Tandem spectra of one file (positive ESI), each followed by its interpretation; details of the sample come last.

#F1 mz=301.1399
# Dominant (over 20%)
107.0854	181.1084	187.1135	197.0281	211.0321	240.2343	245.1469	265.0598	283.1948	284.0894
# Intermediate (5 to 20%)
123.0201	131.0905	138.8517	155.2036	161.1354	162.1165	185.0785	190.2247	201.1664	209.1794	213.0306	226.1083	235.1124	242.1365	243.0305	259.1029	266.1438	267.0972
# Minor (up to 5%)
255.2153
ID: Tentative composition C16H22NaO4+. This scan alone may not settle the call. Some main peaks are unassigned, so the spectrum may be mixed. It comes off at 25.1 min.

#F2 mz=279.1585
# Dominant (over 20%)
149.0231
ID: Likely formula C16H22O4 ([M+H]+, ion C16H23O4+). Class: Benzene and substituted derivatives. It comes off at 25.1 min.
Structure candidates for C16H22O4 [M+H]+, most likely first: Dibutyl phthalate, CCCCOC(=O)c1ccccc1C(=O)OCCCC (27%) | Diisobutyl phthalate, CC(C)COC(=O)c1ccccc1C(=O)OCC(C)C (8%) | Octyl hydrogen phthalate, CCCCCCCCOC(=O)c1ccccc1C(=O)O (6%) | other (59%)
Fragment ions: 149.0231 C8H5O3+

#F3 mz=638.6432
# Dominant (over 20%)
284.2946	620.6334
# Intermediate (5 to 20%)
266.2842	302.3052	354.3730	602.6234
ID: Probably Cer 41:0;O2, C41H83NO3, as [M+H]+. It comes off at 25.1 min.
Fragment ions: 266.2842 C18H36N+ | 284.2946 C18H38NO+ | 302.3052 C18H40NO2+ | 354.3730 C23H48NO+ | 602.6234 C41H80NO+ | 620.6334 C41H82NO2+

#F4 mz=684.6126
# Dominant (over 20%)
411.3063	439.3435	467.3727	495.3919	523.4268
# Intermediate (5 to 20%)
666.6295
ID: Composition C41H82NO6+; not identified further. This scan alone may not settle the call. Some main peaks are unassigned, so the spectrum may be mixed. It comes off at 25.2 min.

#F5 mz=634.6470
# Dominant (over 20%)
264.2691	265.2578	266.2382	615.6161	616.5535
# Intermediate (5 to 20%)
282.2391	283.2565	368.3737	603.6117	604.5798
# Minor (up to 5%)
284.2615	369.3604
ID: Tentative composition C42H84NO2+. This scan alone may not settle the call. Some main peaks are unassigned, so the spectrum may be mixed. It comes off at 25.2 min.

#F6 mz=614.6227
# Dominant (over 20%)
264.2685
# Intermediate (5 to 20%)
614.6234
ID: Probably Cer 42:1;O2, C42H83NO3, as [M+H-2H2O]+. It comes off at 25.3 min.
Fragment ions: 264.2685 C18H34N+ | 614.6234 C42H80NO+ (precursor)

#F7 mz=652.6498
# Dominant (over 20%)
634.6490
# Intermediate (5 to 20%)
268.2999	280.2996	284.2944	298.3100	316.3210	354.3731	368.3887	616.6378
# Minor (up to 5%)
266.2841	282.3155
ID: Tentative composition C42H84NO3+. The selected precursor is its M+2 isotope peak. It comes off at 25.3 min.

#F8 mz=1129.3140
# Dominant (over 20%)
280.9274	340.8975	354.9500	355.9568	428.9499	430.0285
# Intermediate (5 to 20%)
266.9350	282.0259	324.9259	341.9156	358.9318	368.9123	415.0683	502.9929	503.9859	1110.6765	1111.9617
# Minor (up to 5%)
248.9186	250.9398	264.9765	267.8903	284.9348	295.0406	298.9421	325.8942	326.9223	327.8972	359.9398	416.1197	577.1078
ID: Reads as siloxane background ion. This scan alone may not settle the call. It comes off at 25.4 min.

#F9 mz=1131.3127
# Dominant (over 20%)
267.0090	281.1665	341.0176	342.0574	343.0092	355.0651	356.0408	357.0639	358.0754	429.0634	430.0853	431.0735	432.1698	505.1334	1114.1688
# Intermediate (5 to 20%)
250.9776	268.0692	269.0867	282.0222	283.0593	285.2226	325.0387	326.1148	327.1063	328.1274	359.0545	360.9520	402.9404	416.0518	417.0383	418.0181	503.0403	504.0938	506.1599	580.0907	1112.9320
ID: Reads as siloxane background ion. This scan alone may not settle the call. It comes off at 25.4 min.

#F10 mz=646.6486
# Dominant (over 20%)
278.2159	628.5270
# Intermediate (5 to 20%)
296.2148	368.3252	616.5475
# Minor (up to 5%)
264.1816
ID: Composition C43H84NO2+; not identified further. This scan alone may not settle the call. Some main peaks are unassigned, so the spectrum may be mixed. It comes off at 25.4 min.

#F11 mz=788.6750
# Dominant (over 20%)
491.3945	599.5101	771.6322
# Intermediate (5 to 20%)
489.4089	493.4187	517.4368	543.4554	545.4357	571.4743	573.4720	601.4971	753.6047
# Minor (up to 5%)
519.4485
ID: Composition C49H90NO6+; not identified further. It comes off at 25.5 min.

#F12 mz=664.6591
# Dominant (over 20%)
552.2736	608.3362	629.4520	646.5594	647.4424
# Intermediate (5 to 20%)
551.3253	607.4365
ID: Tentative composition C43H86NO3+. This scan alone may not settle the call. Some main peaks are unassigned, so the spectrum may be mixed. It comes off at 25.5 min.

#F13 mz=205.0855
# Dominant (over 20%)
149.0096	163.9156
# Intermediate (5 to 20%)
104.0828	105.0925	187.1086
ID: Tentative composition C12H13O3+. This scan alone may not settle the call. Some main peaks are unassigned, so the spectrum may be mixed. It comes off at 25.5 min.

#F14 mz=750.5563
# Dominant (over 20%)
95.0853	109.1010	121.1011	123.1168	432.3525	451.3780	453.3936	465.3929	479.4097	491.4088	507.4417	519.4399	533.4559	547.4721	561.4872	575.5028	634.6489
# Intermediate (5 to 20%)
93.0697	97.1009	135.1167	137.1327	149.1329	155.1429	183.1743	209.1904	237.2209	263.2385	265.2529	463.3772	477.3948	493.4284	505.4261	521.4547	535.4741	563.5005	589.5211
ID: Small ions: 155.1429 C10H19O+, 149.1329 C11H17+, 137.1327 C10H17+, 135.1167 C10H15+, 123.1168 C9H15+, 121.1011 C9H13+, 109.1010 C8H13+, 97.1009 C7H13+, 95.0853 C7H11+, 93.0697 C7H9+. It comes off at 25.6 min.

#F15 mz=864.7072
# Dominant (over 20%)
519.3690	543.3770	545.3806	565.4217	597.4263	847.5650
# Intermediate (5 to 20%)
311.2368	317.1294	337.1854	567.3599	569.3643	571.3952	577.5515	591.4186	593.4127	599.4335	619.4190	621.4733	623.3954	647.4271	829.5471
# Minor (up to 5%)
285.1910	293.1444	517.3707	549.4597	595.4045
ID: Composition C55H94NO6+; not identified further. This scan alone may not settle the call. Some main peaks are unassigned, so the spectrum may be mixed. It comes off at 25.6 min.

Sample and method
Species: Homo sapiens
MS platform: LTQ Velos ETD
Study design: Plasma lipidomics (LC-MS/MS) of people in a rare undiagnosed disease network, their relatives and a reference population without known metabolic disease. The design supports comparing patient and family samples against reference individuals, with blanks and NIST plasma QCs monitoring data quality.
Material: blood plasma
Method: LC-MS/MS lipidomics positive mode
Clinical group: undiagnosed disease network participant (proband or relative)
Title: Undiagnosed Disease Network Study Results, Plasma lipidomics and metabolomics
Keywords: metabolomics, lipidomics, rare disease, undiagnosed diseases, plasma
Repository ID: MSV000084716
